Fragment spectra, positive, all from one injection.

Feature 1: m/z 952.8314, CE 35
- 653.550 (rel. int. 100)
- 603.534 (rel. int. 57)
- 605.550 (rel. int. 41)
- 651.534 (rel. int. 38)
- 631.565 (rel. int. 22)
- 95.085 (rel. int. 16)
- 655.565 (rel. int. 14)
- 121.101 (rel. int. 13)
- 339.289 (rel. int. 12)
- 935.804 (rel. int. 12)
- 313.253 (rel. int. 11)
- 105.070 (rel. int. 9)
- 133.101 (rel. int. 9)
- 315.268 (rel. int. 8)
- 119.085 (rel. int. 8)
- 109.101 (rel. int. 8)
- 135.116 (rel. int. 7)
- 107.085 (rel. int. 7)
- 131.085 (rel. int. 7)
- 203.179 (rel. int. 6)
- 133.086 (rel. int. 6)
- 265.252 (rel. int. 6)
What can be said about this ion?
Ion C61H110NO6+, likely [M+NH4]+ of C61H106O6; structure open. Class: Glycerolipids. A better scan would help confirm this. Observed at 12.8 min.
Peaks: m/z 95.085 C7H11+ | m/z 105.070 C8H9+ | m/z 107.085 C8H11+ | m/z 109.101 C8H13+ | m/z 119.085 C9H11+ | m/z 121.101 C9H13+ | m/z 131.085 C10H11+ | m/z 133.101 C10H13+ | m/z 135.116 C10H15+ | m/z 203.179 C15H23+ | m/z 265.252 C18H33O+ | m/z 313.253 C22H33O+ | m/z 315.268 C22H35O+ | m/z 339.289 C21H39O3+ | m/z 603.534 C39H71O4+ | m/z 605.550 C39H73O4+ | m/z 631.565 C41H75O4+ | m/z 651.534 C43H71O4+ | m/z 653.550 C43H73O4+ | m/z 655.565 C43H75O4+ | m/z 935.804 C61H107O6+

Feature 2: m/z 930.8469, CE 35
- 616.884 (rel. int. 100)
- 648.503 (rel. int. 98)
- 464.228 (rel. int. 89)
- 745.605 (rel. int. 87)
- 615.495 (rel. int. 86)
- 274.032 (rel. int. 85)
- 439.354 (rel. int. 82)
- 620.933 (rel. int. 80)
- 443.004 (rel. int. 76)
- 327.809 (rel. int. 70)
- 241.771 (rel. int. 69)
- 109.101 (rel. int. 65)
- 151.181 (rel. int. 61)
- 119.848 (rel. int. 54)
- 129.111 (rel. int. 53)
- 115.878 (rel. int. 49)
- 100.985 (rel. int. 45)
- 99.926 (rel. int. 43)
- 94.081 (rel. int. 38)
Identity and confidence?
Ion formula probably C59H112NO6+. Much of the strong signal is not assigned to this ion. Observed at 12.8 min.

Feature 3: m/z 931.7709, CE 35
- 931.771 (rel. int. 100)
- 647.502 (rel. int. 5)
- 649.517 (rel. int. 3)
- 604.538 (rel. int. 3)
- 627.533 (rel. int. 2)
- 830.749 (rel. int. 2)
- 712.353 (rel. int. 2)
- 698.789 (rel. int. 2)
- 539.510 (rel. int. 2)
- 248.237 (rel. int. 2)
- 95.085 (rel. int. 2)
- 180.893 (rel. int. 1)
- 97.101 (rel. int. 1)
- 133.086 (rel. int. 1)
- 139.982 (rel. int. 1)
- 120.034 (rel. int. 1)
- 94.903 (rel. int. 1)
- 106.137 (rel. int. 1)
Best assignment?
Fragments with one fitting formula: 133.086 C6H13O3+, 97.101 C7H13+, 95.085 C7H11+. The spectrum may be mixed. Observed at 12.8 min.

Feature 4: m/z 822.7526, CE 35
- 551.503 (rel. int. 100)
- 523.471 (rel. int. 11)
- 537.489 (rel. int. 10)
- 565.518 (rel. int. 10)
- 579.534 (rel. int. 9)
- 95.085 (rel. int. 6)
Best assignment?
Ion formula probably C51H100NO6+. The spectrum may be mixed. Observed at 12.8 min.
Peaks: m/z 95.085 C7H11+ | m/z 523.471 C33H63O4+ | m/z 551.503 C35H67O4+ | m/z 565.518 C36H69O4+ | m/z 579.534 C37H71O4+

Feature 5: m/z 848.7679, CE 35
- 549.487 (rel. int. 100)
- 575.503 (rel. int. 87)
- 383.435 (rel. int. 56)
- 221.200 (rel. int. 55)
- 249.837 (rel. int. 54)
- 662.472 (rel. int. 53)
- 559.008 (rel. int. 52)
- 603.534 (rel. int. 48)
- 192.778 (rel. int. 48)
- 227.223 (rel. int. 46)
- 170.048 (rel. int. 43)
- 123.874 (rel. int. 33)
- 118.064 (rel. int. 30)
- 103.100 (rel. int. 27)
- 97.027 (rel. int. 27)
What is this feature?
Composition C53H102NO6+; not identified further. Much of the strong signal is not assigned to this ion. Observed at 12.8 min.

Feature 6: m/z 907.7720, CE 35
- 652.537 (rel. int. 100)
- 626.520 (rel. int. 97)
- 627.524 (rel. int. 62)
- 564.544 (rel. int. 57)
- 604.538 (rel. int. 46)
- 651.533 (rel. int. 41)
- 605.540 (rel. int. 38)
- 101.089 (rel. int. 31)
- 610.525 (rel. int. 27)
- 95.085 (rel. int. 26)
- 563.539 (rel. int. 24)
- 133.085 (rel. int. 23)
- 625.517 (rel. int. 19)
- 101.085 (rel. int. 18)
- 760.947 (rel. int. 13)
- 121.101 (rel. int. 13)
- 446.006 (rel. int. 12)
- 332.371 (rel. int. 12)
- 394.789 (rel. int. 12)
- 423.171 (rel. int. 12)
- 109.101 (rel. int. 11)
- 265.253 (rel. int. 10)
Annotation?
Ion formula probably C57H104NaO6+. A better scan would help confirm this. Observed at 12.8 min.

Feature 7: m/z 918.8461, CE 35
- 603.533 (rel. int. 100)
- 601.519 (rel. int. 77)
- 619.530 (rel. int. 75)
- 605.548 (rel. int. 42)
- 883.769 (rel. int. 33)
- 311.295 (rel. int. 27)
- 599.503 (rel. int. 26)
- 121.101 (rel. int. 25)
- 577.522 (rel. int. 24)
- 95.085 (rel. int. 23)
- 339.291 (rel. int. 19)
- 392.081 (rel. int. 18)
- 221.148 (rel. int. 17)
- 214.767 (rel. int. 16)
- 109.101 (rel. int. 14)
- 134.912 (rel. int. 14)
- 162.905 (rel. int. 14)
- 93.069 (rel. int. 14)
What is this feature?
Ion C58H112NO6+, likely [M+NH4]+ of C58H108O6; structure open. Observed at 12.8 min.
Peaks: m/z 93.069 C7H9+ | m/z 95.085 C7H11+ | m/z 109.101 C8H13+ | m/z 121.101 C9H13+ | m/z 311.295 C20H39O2+ | m/z 339.291 C24H37N+• | m/z 603.533 C39H71O4+ | m/z 605.548 C39H73O4+ | m/z 619.530 C39H71O5+

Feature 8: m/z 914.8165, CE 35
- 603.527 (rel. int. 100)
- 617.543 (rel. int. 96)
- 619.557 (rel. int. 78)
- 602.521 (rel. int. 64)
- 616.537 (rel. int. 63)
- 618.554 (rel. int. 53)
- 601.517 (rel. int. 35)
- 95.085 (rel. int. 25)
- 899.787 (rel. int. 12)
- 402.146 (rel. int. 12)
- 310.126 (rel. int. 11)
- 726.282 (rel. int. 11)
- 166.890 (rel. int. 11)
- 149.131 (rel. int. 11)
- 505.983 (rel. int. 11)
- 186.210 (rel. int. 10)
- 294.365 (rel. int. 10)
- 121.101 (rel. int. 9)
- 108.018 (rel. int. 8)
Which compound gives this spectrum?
Composition C58H108NO6+; not identified further. Observed at 12.8 min.

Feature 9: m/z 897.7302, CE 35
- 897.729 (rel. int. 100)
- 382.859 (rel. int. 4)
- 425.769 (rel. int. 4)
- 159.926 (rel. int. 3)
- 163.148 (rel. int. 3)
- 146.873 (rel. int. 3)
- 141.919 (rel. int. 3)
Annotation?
Composition C55H102KO6+; not identified further. This ion alone may not settle the call. Observed at 12.9 min.

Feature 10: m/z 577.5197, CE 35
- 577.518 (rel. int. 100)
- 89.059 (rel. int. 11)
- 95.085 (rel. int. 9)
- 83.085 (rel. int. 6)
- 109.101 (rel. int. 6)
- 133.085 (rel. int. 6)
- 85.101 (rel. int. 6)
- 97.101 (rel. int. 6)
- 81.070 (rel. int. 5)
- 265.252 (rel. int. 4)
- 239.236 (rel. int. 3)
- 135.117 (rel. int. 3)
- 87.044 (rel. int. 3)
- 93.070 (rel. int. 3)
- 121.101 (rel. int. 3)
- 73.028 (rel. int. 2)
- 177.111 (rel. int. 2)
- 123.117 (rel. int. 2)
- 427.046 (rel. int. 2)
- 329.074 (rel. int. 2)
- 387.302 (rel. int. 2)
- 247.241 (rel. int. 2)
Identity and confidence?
Ion C37H69O4+, likely [M+H-H2O]+ of C37H70O5; structure open. Class: Glycerolipids. Observed at 12.9 min.
Peaks: m/z 73.028 C3H5O2+ | m/z 81.070 C6H9+ | m/z 83.085 C6H11+ | m/z 85.101 C6H13+ | m/z 87.044 C4H7O2+ | m/z 93.070 C7H9+ | m/z 95.085 C7H11+ | m/z 97.101 C7H13+ | m/z 109.101 C8H13+ | m/z 121.101 C9H13+ | m/z 123.117 C9H15+ | m/z 135.117 C10H15+ | m/z 239.236 C16H31O+ | m/z 247.241 C18H31+ | m/z 265.252 C18H33O+ | m/z 577.518 C37H69O4+ (precursor)

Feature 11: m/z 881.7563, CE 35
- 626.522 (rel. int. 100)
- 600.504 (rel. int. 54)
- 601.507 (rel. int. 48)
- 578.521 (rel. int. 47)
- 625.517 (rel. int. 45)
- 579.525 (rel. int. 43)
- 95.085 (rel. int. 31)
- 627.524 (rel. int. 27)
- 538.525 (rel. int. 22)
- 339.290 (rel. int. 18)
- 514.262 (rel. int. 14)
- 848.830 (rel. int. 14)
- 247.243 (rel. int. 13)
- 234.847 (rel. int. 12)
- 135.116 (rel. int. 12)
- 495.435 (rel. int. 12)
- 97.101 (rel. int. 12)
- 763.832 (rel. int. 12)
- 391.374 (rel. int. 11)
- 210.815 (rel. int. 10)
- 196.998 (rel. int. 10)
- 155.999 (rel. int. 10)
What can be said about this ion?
Composition C55H102NaO6+; not identified further. A better scan would help confirm this. Observed at 12.9 min.

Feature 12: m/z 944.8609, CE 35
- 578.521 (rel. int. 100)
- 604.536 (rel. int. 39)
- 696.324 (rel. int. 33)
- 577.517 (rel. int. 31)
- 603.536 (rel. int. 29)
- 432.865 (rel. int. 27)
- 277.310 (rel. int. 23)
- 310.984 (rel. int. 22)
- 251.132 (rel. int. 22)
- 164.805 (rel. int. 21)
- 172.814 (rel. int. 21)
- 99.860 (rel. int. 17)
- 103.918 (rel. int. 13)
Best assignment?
Composition C60H114NO6+; not identified further. Observed at 12.9 min.

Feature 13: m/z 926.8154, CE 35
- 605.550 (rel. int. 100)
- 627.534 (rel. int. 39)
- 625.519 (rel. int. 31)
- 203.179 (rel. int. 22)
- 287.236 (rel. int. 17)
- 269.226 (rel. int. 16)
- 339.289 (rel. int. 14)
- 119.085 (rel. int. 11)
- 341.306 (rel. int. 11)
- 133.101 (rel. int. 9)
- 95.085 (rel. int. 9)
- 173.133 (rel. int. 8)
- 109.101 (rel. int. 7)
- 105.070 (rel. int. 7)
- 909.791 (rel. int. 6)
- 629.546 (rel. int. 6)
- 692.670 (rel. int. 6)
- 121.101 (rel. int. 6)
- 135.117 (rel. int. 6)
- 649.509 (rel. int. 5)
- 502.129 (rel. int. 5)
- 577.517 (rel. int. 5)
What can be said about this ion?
Fragments with one fitting formula: 135.117 C10H15+, 133.101 C10H13+, 121.101 C9H13+, 119.085 C9H11+, 109.101 C8H13+, 105.070 C8H9+, 95.085 C7H11+. Observed at 12.9 min.

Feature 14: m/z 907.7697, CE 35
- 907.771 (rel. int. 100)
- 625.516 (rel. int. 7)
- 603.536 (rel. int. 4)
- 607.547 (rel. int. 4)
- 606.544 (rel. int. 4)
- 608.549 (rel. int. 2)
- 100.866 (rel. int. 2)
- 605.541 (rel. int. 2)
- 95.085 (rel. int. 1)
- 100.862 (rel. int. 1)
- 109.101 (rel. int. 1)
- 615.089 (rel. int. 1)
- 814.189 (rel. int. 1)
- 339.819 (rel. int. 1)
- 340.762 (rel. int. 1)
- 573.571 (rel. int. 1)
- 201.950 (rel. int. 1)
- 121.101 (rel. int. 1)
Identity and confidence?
Ion C57H104NaO6+, likely [M+Na]+ of C57H104O6; structure open. Observed at 12.9 min.

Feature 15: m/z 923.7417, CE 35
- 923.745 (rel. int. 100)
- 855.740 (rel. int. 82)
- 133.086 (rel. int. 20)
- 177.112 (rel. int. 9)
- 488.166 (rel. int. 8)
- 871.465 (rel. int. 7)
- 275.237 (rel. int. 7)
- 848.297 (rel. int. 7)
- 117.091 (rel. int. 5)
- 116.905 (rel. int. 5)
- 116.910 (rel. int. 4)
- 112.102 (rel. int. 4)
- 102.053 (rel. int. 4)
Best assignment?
Ion formula probably C57H104KO6+. Observed at 12.9 min.
Peaks: m/z 117.091 C6H13O2+ | m/z 275.237 C19H31O+ | m/z 855.740 C55H99O6+ | m/z 923.745 C57H104KO6+ (precursor)

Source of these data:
Species: Homo sapiens
Instrument: Obitrap ID-X Tribrid
Study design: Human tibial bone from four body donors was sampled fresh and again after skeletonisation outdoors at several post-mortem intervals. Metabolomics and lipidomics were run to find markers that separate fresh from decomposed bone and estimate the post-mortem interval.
Clinical group: deceased body donor
Material: tibial bone
Decomposition stage: Fresh
Method: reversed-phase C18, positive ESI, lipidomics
Time: 2-10 days (fresh, pre-placement)
Dataset: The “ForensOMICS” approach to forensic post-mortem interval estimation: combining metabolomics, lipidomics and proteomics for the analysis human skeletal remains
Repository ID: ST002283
